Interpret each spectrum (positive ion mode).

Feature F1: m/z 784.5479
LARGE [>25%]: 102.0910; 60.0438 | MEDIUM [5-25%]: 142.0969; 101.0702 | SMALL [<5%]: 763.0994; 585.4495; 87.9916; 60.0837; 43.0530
Small ions: 101.0702 C4H9N2O+, 60.0438 C2H6NO+. Observed at 9.3 min.

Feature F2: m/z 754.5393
LARGE [>25%]: 599.5013 [C39H67O4+] | MEDIUM [5-25%]: 600.5009; 600.3524; 510.5048 [C36H64N+]; 460.4542; 431.2506; 169.0238; 109.1014 [C8H13+] | SMALL [<5%]: 642.5137; 600.6929; 600.2184; 599.8434; 598.5872; 598.1096
Tentative composition C42H77NO8P+. Class: Glycerophospholipids. Observed at 9.4 min.

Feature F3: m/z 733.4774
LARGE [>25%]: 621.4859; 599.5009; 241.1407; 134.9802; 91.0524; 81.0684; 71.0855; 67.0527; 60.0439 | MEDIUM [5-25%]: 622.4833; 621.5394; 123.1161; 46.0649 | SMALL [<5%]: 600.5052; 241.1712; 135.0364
Tentative composition C40H71NaO8P+. This scan alone may not settle the call. Observed at 9.4 min.

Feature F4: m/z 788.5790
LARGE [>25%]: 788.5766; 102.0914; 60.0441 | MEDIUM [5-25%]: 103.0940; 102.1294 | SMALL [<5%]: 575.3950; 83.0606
Small ions: 102.0914 C5H12NO+, 60.0441 C2H6NO+. Observed at 9.3 min.

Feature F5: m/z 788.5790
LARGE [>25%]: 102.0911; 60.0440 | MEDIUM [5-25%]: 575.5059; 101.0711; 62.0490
Small ions: 101.0711 C4H9N2O+, 60.0440 C2H6NO+. Observed at 9.3 min.

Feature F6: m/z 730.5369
LARGE [>25%]: 730.5367 [C40H77NO8P+ precursor]; 601.5129; 575.5039 [C37H67O4+] | MEDIUM [5-25%]: 687.4946 [C38H72O8P+ (C2H5N lost)]; 577.1940; 576.5109 [C33H71NO4P+]; 575.9980; 574.4342; 433.2610; 102.0916 [C5H12NO+] | SMALL [<5%]: 576.1724; 572.7083
Ion C40H77NO8P+, likely [M+H]+ of C40H76NO8P; structure open. Observed at 9.4 min.
Candidates for C40H76NO8P [M+H]+, with the chance of each: PE-NMe(18:1(11Z)/16:1(9Z)), CCCCCCC=CCCCCCCCCCC(=O)OCC(COP(=O)(O)OCCNC)OC(=O)CCCCCCCC=CCCCCCC 0.11 | PE-NMe(14:1(9Z)/20:1(11Z)), CCCCC=CCCCCCCCC(=O)OCC(COP(=O)(O)OCCNC)OC(=O)CCCCCCCCCC=CCCCCCCCC 0.08 | PE-NMe(20:1(11Z)/14:1(9Z)), CCCCC=CCCCCCCCC(=O)OC(COC(=O)CCCCCCCCCC=CCCCCCCCC)COP(=O)(O)OCCNC 0.08 | PE-NMe(18:1(9Z)/16:1(9Z)), CCCCCCC=CCCCCCCCC(=O)OC(COC(=O)CCCCCCCC=CCCCCCCCC)COP(=O)(O)OCCNC 0.05 | PE-NMe(16:1(9Z)/18:1(11Z)), CCCCCCC=CCCCCCCCCCC(=O)OC(COC(=O)CCCCCCCC=CCCCCCC)COP(=O)(O)OCCNC 0.05 | not listed 0.63

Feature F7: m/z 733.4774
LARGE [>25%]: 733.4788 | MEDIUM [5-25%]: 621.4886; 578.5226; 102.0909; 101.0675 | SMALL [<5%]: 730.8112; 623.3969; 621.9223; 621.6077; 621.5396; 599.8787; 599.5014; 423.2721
Tentative composition C40H71NaO8P+. This scan alone may not settle the call. Observed at 9.4 min.

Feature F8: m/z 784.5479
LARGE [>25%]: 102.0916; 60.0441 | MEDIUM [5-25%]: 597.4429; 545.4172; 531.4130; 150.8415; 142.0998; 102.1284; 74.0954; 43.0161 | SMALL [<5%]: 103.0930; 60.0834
Small ions: 102.1284 C6H16N+, 102.0916 C5H12NO+, 74.0954 C4H12N+, 60.0441 C2H6NO+. Observed at 9.5 min.

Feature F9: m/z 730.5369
LARGE [>25%]: 575.5015 [C37H67O4+]; 313.2739 [C19H37O3+]; 311.1299; 239.2332; 175.1435; 169.0240; 111.0803 [C7H11O+]; 95.0845 [C7H11+]; 87.0435 [C4H7O2+]; 85.0994; 85.0621; 81.0701 [C6H9+]; 71.0847 [C5H11+]; 59.0477; 57.0683; 57.0327 [C3H5O+]; 44.0492 | MEDIUM [5-25%]: 578.6636; 547.3938; 264.3055; 245.2248 [C18H29+]; 165.1642 [C12H21+]; 139.1456; 115.0756 [C6H11O2+]; 111.1161 [C8H15+]; 111.0979; 88.0757; 57.0509
Tentative composition C40H77NO8P+. Class: Glycerophospholipids. Observed at 9.4 min.

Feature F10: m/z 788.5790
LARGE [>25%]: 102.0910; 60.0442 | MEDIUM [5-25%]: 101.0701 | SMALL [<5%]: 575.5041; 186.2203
Small ions: 101.0701 C4H9N2O+, 60.0442 C2H6NO+. Observed at 9.4 min.

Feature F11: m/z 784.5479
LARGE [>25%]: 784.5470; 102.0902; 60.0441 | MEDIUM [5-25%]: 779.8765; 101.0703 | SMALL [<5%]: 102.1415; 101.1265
Small ions: 101.0703 C4H9N2O+, 60.0441 C2H6NO+. Observed at 9.4 min.

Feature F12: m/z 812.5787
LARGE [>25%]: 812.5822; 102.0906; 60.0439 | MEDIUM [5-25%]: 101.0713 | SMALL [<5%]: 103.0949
Small ions: 101.0713 C4H9N2O+, 60.0439 C2H6NO+. Observed at 9.3 min.

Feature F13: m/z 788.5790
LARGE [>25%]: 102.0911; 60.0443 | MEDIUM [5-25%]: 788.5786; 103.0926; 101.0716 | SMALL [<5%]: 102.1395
Small ions: 101.0716 C4H9N2O+, 60.0443 C2H6NO+. Observed at 9.4 min.

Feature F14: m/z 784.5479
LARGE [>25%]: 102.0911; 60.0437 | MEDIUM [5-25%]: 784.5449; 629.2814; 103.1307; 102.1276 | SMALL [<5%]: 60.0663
Small ions: 102.1276 C6H16N+, 60.0437 C2H6NO+. Observed at 9.5 min.

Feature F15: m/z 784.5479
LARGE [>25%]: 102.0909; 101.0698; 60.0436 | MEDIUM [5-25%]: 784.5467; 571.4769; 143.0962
Small ions: 101.0698 C4H9N2O+, 60.0436 C2H6NO+. Observed at 9.3 min.

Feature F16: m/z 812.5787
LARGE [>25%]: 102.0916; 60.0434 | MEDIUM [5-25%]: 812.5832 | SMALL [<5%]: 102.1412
Small ions: 102.0916 C5H12NO+, 60.0434 C2H6NO+. Observed at 9.4 min.

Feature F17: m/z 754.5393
LARGE [>25%]: 599.5040 [C39H67O4+]; 409.7313; 263.2348 [C18H31O+]; 203.1788 [C15H23+]; 177.1655; 169.0240; 127.1161; 107.0849 [C8H11+]; 95.0832; 91.0540 [C7H7+]; 81.0693 [C6H9+] | MEDIUM [5-25%]: 601.2826; 600.4952 [C38H66NO4+]; 599.9454; 599.8180; 451.5397; 177.1985; 169.0499 [C8H9O4+]; 97.0641 [C6H9O+]; 83.0837; 81.0894 | SMALL [<5%]: 602.4102; 409.7888; 95.1062; 91.1051
Ion C42H77NO8P+, likely [M+NH4]+ of C42H73O8P; structure open. Class: Glycerophospholipids. Observed at 9.4 min.
Candidates, with the chance of each: CCCCCC=CCC=CCCCCCCCC(=O)OCC(COP(=O)(O)OCCNC)OC(=O)CCCCCCCC=CCC=CCCCCC as [M+H]+ 0.14 | CCCCCC=CCC=CCC=CCCCCCCC(=O)OCC(COP(=O)(O)OCCNC)OC(=O)CCCCCCCC=CCCCCCC as [M+H]+ 0.06 | CCC=CCC=CCC=CCCCCCC(=O)OC(COC(=O)CCCCCCCCCC=CCC=CCCCCCC)COP(=O)(O)OCC as [M+NH4]+ 0.03 | not listed 0.77

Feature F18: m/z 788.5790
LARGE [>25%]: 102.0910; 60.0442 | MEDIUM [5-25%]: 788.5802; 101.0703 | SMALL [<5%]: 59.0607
Small ions: 101.0703 C4H9N2O+, 60.0442 C2H6NO+. Observed at 9.3 min.

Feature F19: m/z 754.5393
LARGE [>25%]: 599.5005 [C39H67O4+]; 337.2714 [C21H37O3+]; 169.0247 [C4H10O5P+]; 109.1008 [C8H13+]; 107.0860 [C8H11+]; 95.0854 [C7H11+]; 81.0701 [C6H9+]; 79.0521; 69.0694 [C5H9+]; 67.0540 [C5H7+] | MEDIUM [5-25%]: 714.0109; 700.2246; 600.5040; 352.9119; 207.1717; 189.1638 [C14H21+]; 169.7873; 125.0954 [C8H13O+]; 123.1163 [C9H15+]; 121.1005 [C9H13+]; 105.0675; 97.1013 [C7H13+]; 91.0528; 71.0852 [C5H11+]; 44.0478 | SMALL [<5%]: 600.5641; 337.3386; 177.1648
Tentative composition C42H77NO8P+. Class: Glycerophospholipids. Observed at 9.5 min.

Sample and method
Sample origin: Thapsia garganica
Preparation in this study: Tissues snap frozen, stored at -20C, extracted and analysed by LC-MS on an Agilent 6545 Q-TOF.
Title: Thapsia Chemical Defense
